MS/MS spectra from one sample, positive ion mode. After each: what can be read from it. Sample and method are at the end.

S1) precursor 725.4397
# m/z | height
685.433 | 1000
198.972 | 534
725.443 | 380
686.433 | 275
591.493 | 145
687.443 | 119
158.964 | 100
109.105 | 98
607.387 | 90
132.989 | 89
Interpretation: Not annotated. Retention time: 11.2 min.

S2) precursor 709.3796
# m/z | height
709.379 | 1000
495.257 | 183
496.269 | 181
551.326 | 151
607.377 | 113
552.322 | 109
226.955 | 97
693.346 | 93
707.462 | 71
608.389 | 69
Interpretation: No confident match or formula. Retention time: 11.6 min.

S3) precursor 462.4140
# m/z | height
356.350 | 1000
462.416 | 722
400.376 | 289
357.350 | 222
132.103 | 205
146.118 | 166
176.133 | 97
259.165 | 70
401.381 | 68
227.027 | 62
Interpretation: Ion C26H56NO5+, likely [M+H]+ of C26H55NO5; structure open. (p = 0.79). Retention time: 6.1 min.
Fragment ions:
- m/z 462.416 C26H56NO5+ precursor
- m/z 400.376 C24H50NO3+
- m/z 356.350 C22H46NO2+
- m/z 146.118 C7H16NO2+
- m/z 132.103 C6H14NO2+
Ranked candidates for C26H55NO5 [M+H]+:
- 0.22 CCCCCCCCCCCCCCCCN(CCOCCO)CCOCCOCCO (in silico)
- 0.78 other

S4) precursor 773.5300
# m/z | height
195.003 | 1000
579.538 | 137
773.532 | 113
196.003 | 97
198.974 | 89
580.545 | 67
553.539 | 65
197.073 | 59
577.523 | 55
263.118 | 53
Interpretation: Ion C40H79NaO10P+, likely [M+Na]+ of C40H79O10P; structure open. Likely class: Glycerophospholipids. (p = 0.75). Retention time: 10.9 min.
Fragment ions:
- m/z 773.532 C40H79NaO10P+ precursor
- m/z 553.539 C39H69O+
- m/z 195.003 C3H9NaO6P+

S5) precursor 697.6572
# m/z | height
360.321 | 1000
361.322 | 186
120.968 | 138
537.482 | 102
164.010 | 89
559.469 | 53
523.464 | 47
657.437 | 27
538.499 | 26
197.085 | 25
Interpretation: Composition C44H86N2NaO2+; not identified further. Retention time: 8.4 min.

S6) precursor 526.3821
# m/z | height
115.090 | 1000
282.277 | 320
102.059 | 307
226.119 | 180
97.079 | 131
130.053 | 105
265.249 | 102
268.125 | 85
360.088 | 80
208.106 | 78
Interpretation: Ion formula probably C28H52N3O6+. A better scan would help confirm this. Much of the strong signal is not assigned to this ion. Retention time: 6.4 min.

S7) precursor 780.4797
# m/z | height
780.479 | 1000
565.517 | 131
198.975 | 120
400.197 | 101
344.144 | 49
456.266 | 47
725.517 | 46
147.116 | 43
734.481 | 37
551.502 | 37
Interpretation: Losses from the precursor: CH2O2 to 734.481. Retention time: 9.5 min.

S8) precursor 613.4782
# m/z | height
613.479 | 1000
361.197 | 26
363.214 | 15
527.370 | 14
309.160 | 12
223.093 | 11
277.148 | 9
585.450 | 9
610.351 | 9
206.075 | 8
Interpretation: Losses from the precursor: C2H4 to 585.450. Retention time: 10.8 min.

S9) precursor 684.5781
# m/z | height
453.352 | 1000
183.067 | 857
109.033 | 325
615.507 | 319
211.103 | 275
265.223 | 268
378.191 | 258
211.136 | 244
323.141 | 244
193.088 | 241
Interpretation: No confident match or formula. Retention time: 10.9 min.

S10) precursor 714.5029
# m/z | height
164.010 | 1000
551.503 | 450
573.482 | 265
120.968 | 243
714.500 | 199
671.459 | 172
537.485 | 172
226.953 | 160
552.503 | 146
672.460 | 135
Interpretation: A weak lead: PE 32:0, C37H74NO8P, [M+Na]+. (p = 0.66). Retention time: 12.2 min.
Fragment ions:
- m/z 714.500 C37H74NNaO8P+ precursor
- m/z 672.460 C34H68NNaO8P+
- m/z 671.459 C35H69NaO8P+
- m/z 552.503 C34H66NO4+
- m/z 120.968 C2H2O4P+

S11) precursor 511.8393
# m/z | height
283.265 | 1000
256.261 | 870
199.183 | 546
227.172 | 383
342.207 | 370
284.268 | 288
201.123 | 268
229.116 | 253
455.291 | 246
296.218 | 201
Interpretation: Unknown. Retention time: 7.5 min.

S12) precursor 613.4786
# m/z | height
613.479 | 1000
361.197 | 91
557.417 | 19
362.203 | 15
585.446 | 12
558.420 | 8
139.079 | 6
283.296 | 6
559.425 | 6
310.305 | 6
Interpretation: Losses from the precursor: C2H4 to 585.446, C4H8 to 557.417. Retention time: 10.2 min.

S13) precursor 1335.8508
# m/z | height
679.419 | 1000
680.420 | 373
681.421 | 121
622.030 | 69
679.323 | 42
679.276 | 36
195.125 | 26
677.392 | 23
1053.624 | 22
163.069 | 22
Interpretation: Composition C78H120NaO16+; not identified further. Another ion of the same compound would help confirm this. Much of the strong signal is not assigned to this ion. Retention time: 7.4 min.

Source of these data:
Organism or sample type: Bacillus subtilis
Mass spectrometer: maXis
This injection: strain: EA-CB0015; genotype: morphotype S
Study: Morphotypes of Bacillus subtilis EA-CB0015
Keywords: Bacillus subtilis, Morphotype B. subtilis
